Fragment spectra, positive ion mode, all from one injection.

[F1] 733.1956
271.0091 100 C10H7O9+
433.1216 4
485.1885 4
519.1390 41
647.0046 7
Ion formula probably C32H38NaO18+. RT 3463 s. Collision energy 35.
Ranked candidates for C32H38O18 [M+Na]+: CC1OC(Oc2cc(O)c3c(=O)c(OC4OC(C)C(O)C(O)C4OC4OCC(O)C(O)C4O)c(-c4ccc(O)cc4)oc3c2)C(O)C(O)C1O 0.08; COc1ccc(-c2coc3cc(OC4OC(COC5OCC(O)(COC6OCC(O)(CO)C6O)C5O)C(O)C(O)C4O)cc(O)c3c2=O)cc1 0.04; not listed 0.88

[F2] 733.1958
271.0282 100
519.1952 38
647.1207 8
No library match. Formula candidates: C33H34N4NaO14+ 0.12. RT 3465 s. Collision energy 35.

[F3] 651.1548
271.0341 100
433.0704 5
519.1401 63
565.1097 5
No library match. Formula candidates: C21H37N2O17P2+ 0.11. RT 3494 s. Collision energy 35.

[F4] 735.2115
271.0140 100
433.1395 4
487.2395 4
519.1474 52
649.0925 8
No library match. Formula candidates: C38H41O11P2+ 0.10. RT 3503 s. Collision energy 35.

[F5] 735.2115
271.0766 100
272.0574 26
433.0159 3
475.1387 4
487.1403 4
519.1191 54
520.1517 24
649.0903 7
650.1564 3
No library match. Formula candidates: C28H40N4O17P+ 0.12. RT 3504 s. Collision energy 35.

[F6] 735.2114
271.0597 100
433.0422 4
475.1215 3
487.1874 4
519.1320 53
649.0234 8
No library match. Formula candidates: C28H40N4O17P+ 0.10. RT 3505 s. Collision energy 35.

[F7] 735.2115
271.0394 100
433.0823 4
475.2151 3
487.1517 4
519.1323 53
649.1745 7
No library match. Formula candidates: C32H40NaO18+ 0.29. RT 3528 s. Collision energy 35.

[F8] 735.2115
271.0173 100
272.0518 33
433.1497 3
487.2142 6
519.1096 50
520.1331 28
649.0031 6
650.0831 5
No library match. Formula candidates: C28H40N4O17P+ 0.14. RT 3529 s. Collision energy 35.

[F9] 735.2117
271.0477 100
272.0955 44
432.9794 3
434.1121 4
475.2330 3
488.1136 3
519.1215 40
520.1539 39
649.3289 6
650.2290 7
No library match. Formula candidates: C28H40N4O17P+ 0.10. RT 3533 s. Collision energy 35.

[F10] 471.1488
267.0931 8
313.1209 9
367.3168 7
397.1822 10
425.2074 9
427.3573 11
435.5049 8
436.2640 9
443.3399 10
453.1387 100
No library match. Formula candidates: C22H23N4O8+ 0.23; C26H23N4O3S+ 0.12. Neutral losses: H2O to 453.1387. RT 3542 s. Collision energy 35.

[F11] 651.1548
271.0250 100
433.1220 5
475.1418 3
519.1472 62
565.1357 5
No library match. Formula candidates: C21H37N2O17P2+ 0.17. RT 3548 s. Collision energy 35.

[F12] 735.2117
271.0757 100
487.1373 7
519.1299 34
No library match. Formula candidates: C28H40N4O17P+ 0.22. RT 3555 s. Collision energy 35.

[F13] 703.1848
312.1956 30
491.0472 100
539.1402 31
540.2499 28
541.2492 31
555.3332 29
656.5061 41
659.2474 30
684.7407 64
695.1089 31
Ion formula probably C31H36NaO17+. Much of the strong signal is not assigned to this ion. RT 3567 s. Collision energy 35.

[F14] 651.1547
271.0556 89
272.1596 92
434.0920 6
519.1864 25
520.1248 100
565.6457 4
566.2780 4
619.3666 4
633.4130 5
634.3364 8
Composition C29H31O17+; not identified further. A better scan would help confirm this. RT 3567 s. Collision energy 35.

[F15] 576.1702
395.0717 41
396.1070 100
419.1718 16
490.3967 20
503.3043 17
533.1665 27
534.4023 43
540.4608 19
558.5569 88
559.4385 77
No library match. No formula scored well. Neutral losses: HNCO to 533.1665, C6H12O6 to 396.1070. RT 3569 s. Collision energy 35.

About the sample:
Listed for the study as a whole: Petroselinum crispum, blank sample
Mass spectrometer: LTQ-FT (Thermo Fisher Scientific)
This injection: cultivar: Paramount; tissue: shoot; organism: Petroselinum crispum; treatment: greenhouse grown, 15N labeled
Title: LC-MS analysis of parsley
